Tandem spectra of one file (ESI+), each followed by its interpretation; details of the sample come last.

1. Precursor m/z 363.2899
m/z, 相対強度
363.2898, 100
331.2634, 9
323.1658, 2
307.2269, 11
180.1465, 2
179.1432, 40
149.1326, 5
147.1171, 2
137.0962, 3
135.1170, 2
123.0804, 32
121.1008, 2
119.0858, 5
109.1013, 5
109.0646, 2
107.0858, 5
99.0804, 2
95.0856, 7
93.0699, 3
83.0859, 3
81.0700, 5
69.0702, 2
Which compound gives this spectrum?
[M+H]+ of C23H38O3; a weak lead is methyl 11-(3,4-dimethyl-5-pentylfuran-2-yl)undec-10-enoate, CCCCCc1oc(C=CCCCCCCCCC(=O)OC)c(C)c1C or something close to it. RT 8.0 min.
Fragment ions: 363.2898 C23H39O3+ precursor; 331.2634 C22H35O2+ (CH4O lost); 307.2269 C19H31O3+ (C4H8 lost); 179.1432 C12H19O+; 149.1326 C11H17+; 147.1171 C11H15+; 137.0962 C9H13O+; 135.1170 C10H15+; 123.0804 C8H11O+; 121.1008 C9H13+; 119.0858 C9H11+; 109.1013 C8H13+; 109.0646 C7H9O+; 107.0858 C8H11+; 99.0804 C6H11O+; 95.0856 C7H11+; 93.0699 C7H9+; 83.0859 C6H11+; 81.0700 C6H9+; 69.0702 C5H9+
Possible structures for C23H38O3 [M+H]+ (probability): 0.56 methyl 11-(3,4-dimethyl-5-pentylfuran-2-yl)undec-10-enoate, CCCCCc1oc(C=CCCCCCCCCC(=O)OC)c(C)c1C; 0.44 something else

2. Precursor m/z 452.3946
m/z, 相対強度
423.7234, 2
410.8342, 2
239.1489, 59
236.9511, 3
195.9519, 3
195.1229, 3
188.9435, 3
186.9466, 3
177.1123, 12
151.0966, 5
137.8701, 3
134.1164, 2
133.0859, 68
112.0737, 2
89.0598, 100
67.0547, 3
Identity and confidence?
Likely CCCCCCCCCCCCCCOCCOCCOCCOCCOCCO or a close isomer (C24H50O6, [M+NH4]+). Class: Organooxygen compounds. RT 7.8 min.
Fragment ions: 239.1489 C10H23O6+; 151.0966 C6H15O4+
Possible structures for C24H50O6 [M+NH4]+ (probability): 0.74 CCCCCCCCCCCCCCOCCOCCOCCOCCOCCO; 0.26 something else

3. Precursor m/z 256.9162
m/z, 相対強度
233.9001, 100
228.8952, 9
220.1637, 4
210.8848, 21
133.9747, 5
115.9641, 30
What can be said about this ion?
Reads as inorganic or metal-containing ion. RT 8.1 min.

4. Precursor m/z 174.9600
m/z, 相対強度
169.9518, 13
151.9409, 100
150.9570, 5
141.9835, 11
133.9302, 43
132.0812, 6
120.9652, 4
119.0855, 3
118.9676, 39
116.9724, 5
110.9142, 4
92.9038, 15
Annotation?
Reads as inorganic or metal-containing ion. RT 8.0 min.

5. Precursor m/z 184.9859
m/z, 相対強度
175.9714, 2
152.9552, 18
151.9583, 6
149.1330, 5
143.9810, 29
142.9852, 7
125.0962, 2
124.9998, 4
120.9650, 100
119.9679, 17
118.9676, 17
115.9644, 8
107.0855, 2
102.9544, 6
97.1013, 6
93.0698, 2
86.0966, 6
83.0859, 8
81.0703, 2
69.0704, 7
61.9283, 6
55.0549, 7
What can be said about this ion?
Reads as inorganic or metal-containing ion. A better scan would help confirm this. RT 7.9 min.

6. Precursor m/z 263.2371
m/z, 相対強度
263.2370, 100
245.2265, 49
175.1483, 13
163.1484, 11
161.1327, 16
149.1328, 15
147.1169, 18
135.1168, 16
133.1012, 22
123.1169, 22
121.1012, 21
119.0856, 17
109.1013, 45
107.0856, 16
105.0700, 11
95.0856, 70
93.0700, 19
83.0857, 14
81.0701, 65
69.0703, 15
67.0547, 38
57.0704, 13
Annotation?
Composition C18H31O+; not identified further. Class: Fatty Acyls. RT 7.9 min.
Fragment ions: 263.2370 C18H31O+ precursor; 245.2265 C18H29+ (H2O lost); 175.1483 C13H19+ (C5H12O lost); 163.1484 C12H19+; 161.1327 C12H17+; 149.1328 C11H17+; 147.1169 C11H15+; 135.1168 C10H15+; 133.1012 C10H13+; 123.1169 C9H15+; 121.1012 C9H13+; 119.0856 C9H11+; 109.1013 C8H13+; 107.0856 C8H11+; 105.0700 C8H9+; 95.0856 C7H11+; 93.0700 C7H9+; 83.0857 C6H11+; 81.0701 C6H9+; 69.0703 C5H9+; 67.0547 C5H7+; 57.0704 C4H9+

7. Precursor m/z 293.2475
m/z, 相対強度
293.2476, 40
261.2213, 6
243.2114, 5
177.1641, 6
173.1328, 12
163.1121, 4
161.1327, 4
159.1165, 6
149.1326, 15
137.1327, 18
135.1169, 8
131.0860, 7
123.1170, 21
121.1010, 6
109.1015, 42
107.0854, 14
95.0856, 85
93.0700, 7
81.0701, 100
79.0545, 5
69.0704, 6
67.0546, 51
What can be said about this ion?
Tentatively the lipid FA 18:3 methyl ester (C19H32O2, [M+H]+). RT 7.9 min.
Fragment ions: 293.2476 C19H33O2+ precursor; 261.2213 C18H29O+ (CH4O lost); 243.2114 C18H27+ (CH6O2 lost); 177.1641 C13H21+; 163.1121 C11H15O+; 161.1327 C12H17+; 159.1165 C12H15+; 149.1326 C11H17+; 137.1327 C10H17+; 135.1169 C10H15+; 131.0860 C10H11+; 123.1170 C9H15+; 121.1010 C9H13+; 109.1015 C8H13+; 107.0854 C8H11+; 95.0856 C7H11+; 93.0700 C7H9+; 81.0701 C6H9+; 79.0545 C6H7+; 69.0704 C5H9+; 67.0546 C5H7+

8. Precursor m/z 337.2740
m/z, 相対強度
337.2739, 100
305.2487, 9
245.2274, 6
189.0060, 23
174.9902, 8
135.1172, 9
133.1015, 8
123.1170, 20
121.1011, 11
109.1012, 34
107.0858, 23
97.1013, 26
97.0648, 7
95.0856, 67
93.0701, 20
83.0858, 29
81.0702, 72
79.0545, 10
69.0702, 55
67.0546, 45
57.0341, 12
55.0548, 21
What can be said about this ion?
Tentatively the lipid MG 18:2 (C21H38O4, [M+H-H2O]+). RT 8.1 min.
Fragment ions: 337.2739 C21H37O3+ precursor; 305.2487 C20H33O2+ (CH4O lost); 245.2274 C18H29+ (C3H8O3 lost); 135.1172 C10H15+; 133.1015 C10H13+; 123.1170 C9H15+; 121.1011 C9H13+; 109.1012 C8H13+; 107.0858 C8H11+; 97.1013 C7H13+; 97.0648 C6H9O+; 95.0856 C7H11+; 93.0701 C7H9+; 83.0858 C6H11+; 81.0702 C6H9+; 79.0545 C6H7+; 69.0702 C5H9+; 67.0546 C5H7+; 57.0341 C3H5O+; 55.0548 C4H7+

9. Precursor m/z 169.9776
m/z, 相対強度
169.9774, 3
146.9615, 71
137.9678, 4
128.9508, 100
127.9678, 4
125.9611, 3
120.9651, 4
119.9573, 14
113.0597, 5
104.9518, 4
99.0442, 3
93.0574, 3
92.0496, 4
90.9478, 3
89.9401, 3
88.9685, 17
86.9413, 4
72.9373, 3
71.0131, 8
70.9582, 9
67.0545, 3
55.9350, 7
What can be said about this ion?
Reads as inorganic or metal-containing ion. RT 8.1 min.

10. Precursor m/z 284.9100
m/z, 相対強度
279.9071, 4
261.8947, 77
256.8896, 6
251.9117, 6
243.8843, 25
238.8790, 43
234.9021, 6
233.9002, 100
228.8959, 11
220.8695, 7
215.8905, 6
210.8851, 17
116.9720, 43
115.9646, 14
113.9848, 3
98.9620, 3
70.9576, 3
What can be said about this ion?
Reads as inorganic or metal-containing ion. RT 8.0 min.

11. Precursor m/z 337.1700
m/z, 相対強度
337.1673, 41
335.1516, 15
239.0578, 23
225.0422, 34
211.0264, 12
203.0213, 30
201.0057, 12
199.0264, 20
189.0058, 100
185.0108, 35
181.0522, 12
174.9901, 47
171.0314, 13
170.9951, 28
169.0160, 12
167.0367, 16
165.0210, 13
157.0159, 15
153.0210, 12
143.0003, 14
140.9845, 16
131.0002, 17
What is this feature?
Probably not a sample metabolite as such: nickel adduct ion, NiC15H35O2S+. RT 7.9 min.

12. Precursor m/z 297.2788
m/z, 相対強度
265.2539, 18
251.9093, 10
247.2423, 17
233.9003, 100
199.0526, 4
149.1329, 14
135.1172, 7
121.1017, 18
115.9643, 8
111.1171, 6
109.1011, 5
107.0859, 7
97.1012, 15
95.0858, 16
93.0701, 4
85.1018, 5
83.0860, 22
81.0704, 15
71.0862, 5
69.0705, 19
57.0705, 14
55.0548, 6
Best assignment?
Best ion formula, uncertain: C19H37O2+. Another ion of the same compound would help confirm this. RT 8.0 min.
Fragment ions: 247.2423 C18H31+ (CH6O2 lost); 149.1329 C11H17+; 135.1172 C10H15+; 121.1017 C9H13+; 111.1171 C8H15+; 109.1011 C8H13+; 107.0859 C8H11+; 97.1012 C7H13+; 95.0858 C7H11+; 93.0701 C7H9+; 85.1018 C6H13+; 83.0860 C6H11+; 81.0704 C6H9+; 71.0862 C5H11+; 69.0705 C5H9+; 57.0705 C4H9+; 55.0548 C4H7+

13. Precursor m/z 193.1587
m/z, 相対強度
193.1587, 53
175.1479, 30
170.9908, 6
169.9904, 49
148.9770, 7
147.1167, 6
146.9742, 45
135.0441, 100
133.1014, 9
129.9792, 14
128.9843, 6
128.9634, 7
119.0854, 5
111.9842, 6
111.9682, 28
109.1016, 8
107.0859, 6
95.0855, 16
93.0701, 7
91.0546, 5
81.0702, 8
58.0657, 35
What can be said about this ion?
Best ion formula, uncertain: C13H21O+. Much of the strong signal is not assigned to this ion. RT 7.9 min.

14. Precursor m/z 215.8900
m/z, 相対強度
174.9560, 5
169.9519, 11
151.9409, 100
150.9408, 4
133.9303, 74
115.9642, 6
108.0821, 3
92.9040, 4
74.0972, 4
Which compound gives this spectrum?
Reads as inorganic or metal-containing ion. RT 8.0 min.

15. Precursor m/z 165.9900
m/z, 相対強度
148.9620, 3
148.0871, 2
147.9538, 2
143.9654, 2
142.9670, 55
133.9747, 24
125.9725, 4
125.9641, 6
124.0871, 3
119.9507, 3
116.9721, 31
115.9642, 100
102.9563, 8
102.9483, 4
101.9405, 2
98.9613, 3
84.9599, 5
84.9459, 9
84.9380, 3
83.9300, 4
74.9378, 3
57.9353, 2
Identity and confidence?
Reads as inorganic or metal-containing ion. RT 8.1 min.

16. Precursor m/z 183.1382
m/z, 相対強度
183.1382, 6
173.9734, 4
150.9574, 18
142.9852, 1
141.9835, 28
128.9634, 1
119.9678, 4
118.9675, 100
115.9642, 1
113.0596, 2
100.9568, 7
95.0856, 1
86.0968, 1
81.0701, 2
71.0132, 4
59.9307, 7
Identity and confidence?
Composition C11H19O2+; not identified further. A better scan would help confirm this. Much of the strong signal is not assigned to this ion. RT 7.9 min.

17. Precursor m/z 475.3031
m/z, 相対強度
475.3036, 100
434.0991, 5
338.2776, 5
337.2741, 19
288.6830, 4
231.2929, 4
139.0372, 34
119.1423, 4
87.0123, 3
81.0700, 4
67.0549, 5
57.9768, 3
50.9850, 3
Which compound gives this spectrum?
Best ion formula, uncertain: C26H44NaO6+. RT 7.9 min.
Fragment ions: 475.3036 C26H44NaO6+ precursor; 337.2741 C21H37O3+; 139.0372 C5H8NaO3+; 81.0700 C6H9+; 67.0549 C5H7+; 50.9850 CNaO+
Possible structures for C26H44O6 [M+Na]+ (probability): 0.07 C=C(C(=O)OCC(CCC1CCC(CCCCC)CC1)COC(=O)C(=C)C(C)O)C(C)O; 0.04 C=C(COC)C(=O)OCC(CCC1CCC(CCCCC)CC1)COC(=O)C(=C)C(C)O; 0.03 C=C(CO)C(=O)OCC(CCCC1CCC(CCCCC)CC1)COC(=O)C(=C)COC; 0.86 something else

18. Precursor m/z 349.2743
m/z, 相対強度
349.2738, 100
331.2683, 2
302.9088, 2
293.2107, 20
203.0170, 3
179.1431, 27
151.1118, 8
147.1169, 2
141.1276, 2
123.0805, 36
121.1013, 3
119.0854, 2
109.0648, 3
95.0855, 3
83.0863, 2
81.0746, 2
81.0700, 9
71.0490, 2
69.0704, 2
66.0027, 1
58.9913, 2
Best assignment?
Likely formula C22H36O3 ([M+H]+, ion C22H37O3+). RT 8.0 min.
Fragment ions: 349.2738 C22H37O3+ precursor; 293.2107 C18H29O3+ (C4H8 lost); 179.1431 C12H19O+; 151.1118 C10H15O+; 147.1169 C11H15+; 141.1276 C9H17O+; 123.0805 C8H11O+; 121.1013 C9H13+; 119.0854 C9H11+; 109.0648 C7H9O+; 95.0855 C7H11+; 83.0863 C6H11+; 81.0700 C6H9+; 71.0490 C4H7O+; 69.0704 C5H9+
Possible structures for C22H36O3 [M+H]+ (probability): 0.31 12,15-Epoxy-13,14-dimethyleicosa-10,12,14-trienoic acid, CCCCCc1oc(C=CCCCCCCCCC(=O)O)c(C)c1C; 0.69 something else

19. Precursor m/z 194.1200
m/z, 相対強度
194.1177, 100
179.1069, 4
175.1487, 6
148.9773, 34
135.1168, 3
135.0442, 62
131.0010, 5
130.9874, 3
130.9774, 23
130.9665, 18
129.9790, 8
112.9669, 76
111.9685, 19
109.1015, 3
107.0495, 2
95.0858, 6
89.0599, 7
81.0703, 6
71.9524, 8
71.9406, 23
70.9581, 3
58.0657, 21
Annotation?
Likely formula C11H15NO2 ([M+H]+, ion C11H16NO2+). Much of the strong signal is not assigned to this ion. RT 7.9 min.

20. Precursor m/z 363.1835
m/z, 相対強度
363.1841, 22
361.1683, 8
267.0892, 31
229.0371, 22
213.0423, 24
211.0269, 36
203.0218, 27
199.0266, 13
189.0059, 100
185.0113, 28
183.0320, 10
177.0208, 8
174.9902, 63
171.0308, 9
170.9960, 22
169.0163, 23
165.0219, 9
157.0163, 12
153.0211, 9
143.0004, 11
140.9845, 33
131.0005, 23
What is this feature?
Reads as metal adduct ion. RT 8.1 min.

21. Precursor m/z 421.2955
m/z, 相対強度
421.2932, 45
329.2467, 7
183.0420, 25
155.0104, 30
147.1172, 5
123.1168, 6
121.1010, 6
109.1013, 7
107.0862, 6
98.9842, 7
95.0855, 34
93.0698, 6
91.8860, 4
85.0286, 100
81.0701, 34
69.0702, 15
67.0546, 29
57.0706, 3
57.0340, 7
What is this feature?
Candidate ion formulas, none certain: C25H41O5+, score 0.66. Top candidate: [M+H]+ of C25H40O5. Assuming C25H41O5+: peaks explained: 329.2467 C22H33O2+, 147.1172 C11H15+, 123.1168 C9H15+, 121.1010 C9H13+, 109.1013 C8H13+, 107.0862 C8H11+, 95.0855 C7H11+, 93.0698 C7H9+, 85.0286 C4H5O2+, 81.0701 C6H9+, 69.0702 C5H9+, 67.0546 C5H7+, 57.0340 C3H5O+. RT 7.9 min.

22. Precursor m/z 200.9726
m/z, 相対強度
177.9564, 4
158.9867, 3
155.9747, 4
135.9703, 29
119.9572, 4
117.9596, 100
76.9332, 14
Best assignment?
Reads as inorganic or metal-containing ion. RT 8.0 min.

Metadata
Source: Mus musculus
Mass spectrometer: Q Exactive
Study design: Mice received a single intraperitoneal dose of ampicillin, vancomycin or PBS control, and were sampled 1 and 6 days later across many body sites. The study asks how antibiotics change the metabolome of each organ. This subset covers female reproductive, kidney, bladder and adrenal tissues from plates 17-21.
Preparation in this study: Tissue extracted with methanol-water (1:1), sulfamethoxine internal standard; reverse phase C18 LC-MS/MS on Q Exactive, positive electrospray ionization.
Sex: female
Extract: methanol-water (1:1)
Material: ovary
Method: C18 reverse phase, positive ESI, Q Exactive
Study: ABX 3D Mouse Plates 17-21
Tags: Antibiotics, mouse models
Repository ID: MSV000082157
